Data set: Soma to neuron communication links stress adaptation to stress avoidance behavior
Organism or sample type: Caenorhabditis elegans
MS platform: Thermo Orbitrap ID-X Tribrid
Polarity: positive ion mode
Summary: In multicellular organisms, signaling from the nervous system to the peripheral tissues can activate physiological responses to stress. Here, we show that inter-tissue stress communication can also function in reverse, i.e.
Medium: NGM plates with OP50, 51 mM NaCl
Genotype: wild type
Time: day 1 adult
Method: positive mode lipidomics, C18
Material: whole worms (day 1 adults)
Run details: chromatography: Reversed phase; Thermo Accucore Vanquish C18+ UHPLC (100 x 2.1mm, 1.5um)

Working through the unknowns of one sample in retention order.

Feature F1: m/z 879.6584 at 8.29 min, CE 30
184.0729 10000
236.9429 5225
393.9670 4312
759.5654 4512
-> Peaks explained: 759.5654 C46H80O6P+, 184.0729 C5H15NO4P+. Likely formula C50H88NO8P ([M+NH4]+, ion C50H92N2O8P+). Estimated probability 0.82.

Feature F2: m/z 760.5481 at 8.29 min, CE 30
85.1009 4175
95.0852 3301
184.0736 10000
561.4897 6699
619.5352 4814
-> Tentative composition C41H79NO9P+. Class: Glycerophospholipids. A better scan would help confirm this. Estimated probability 0.83.

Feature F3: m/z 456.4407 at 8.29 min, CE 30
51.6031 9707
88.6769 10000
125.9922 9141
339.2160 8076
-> The ion is C28H58NO3+. A better scan would help confirm this. Much of the strong signal is not assigned to this ion.

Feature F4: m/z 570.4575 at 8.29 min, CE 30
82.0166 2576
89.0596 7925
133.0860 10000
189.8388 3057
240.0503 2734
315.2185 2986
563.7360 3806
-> Peaks explained: 133.0860 C6H13O3+, 89.0596 C4H9O2+. Tentative composition C29H64NO9+. Estimated probability 0.57.

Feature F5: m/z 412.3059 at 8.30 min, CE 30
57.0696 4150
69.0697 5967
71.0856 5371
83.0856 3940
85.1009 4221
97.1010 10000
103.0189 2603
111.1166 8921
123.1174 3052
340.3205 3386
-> Fragment formulas: 111.1166 C8H15+, 97.1010 C7H13+. Tentative composition C23H42NO5+. Estimated probability 0.69.

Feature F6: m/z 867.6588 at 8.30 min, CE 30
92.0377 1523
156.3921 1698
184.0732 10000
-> Tentative composition C49H92N2O8P+.

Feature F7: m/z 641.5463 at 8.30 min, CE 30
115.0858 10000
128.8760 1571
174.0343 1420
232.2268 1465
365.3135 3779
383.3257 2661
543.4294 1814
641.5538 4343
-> Likely formula C37H72N2O6 ([M+H]+, ion C37H73N2O6+). A better scan would help confirm this. Estimated probability 0.86.
Possible structures for C37H72N2O6 [M+H]+ (probability): CC(C)CCCCCCCCCCCC(CC(=O)NC(CCCN)C(=O)O)OC(=O)CC(O)CCCCCCCCCC(C)C (in silico), p=0.10 | CC(C)CCCCCCCCCCCC(O)CC(=O)NC(CCCN)C(=O)OC(CCCCCCCCCC(C)C)CC(=O)O (in silico), p=0.03 | not listed, p=0.87

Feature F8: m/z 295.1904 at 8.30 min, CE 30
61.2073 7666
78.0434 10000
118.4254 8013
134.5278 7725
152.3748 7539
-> Tentative composition C17H27O4+. A better scan would help confirm this. Much of the strong signal is not assigned to this ion.

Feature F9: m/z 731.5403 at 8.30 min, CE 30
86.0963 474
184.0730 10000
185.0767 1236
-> The ion is C40H77NO8P+. What was isolated is the M+1 isotope of that ion. Estimated probability 0.97.

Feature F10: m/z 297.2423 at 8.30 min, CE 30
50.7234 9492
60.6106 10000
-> Tentative composition C18H33O3+. A better scan would help confirm this. Much of the strong signal is not assigned to this ion. The spectrum may be mixed.

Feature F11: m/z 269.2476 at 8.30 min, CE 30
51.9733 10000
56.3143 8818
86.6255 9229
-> Tentative composition C17H33O2+. A better scan would help confirm this. Much of the strong signal is not assigned to this ion. The spectrum may be mixed.

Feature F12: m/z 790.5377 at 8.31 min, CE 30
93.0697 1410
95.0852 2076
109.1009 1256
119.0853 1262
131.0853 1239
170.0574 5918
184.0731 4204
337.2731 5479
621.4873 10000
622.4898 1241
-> Fragments: 621.4873 C41H65O4+, 170.0574 C4H13NO4P+. Likely formula C45H76NO8P ([M+H]+, ion C45H77NO8P+). Class: Glycerophospholipids. Estimated probability 1.00.
Possible structures for C45H76NO8P [M+H]+ (probability): CCC=CCC=CCC=CCC=CCC=CCCCC(=O)OC(COC(=O)CCCCCCCC=CCC=CCCCCC)COP(=O)(O)OCCN(C)C, p=0.22 | CCC=CCC=CCC=CCC=CCC=CCCCC(=O)OCC(COP(=O)(O)OCCN(C)C)OC(=O)CCCCCCCC=CCC=CCCCCC, p=0.17 | not listed, p=0.61

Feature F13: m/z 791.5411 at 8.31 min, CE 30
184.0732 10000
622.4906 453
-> Tentatively CCC=CCC=CCC=CCCCCCCCC(=O)OCC(COP(=O)(O)OCCN(C)C)OC(=O)CCCC=CCC=CCC=CCC=CCCCCC or a related isomer (C45H76NO8P, [M+H]+). What was isolated is the M+1 isotope of that ion. Estimated probability 0.52.

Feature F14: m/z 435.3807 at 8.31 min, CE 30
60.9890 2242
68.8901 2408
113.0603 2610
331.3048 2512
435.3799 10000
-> Tentative composition C26H52NaO3+. This ion alone may not settle the call.

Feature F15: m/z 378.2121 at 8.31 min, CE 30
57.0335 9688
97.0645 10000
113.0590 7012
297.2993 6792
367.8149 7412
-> The ion is C17H32NO8+. A better scan would help confirm this. Estimated probability 0.90.
